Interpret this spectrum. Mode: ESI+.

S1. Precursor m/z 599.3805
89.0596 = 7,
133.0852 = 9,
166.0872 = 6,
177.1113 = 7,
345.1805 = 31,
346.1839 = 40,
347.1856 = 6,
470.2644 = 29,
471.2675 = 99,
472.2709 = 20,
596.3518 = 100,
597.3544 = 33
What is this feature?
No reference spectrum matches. No confident formula. By mass alone: 89.0596 C4H9O2+. Eluted at 249 s.

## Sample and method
Organism: Homo sapiens
Acquired on: maXis
Preparation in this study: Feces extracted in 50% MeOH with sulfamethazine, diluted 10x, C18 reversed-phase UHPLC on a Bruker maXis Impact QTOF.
Treatment: with buffer
Clinical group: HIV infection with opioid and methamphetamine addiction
Material: feces
Method: C18 RP-UHPLC, Bruker maXis Impact
Extract: 50% methanol
Title: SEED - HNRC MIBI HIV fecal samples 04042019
Tags: CMI, SEED, HIV, fecal, Human
Accession: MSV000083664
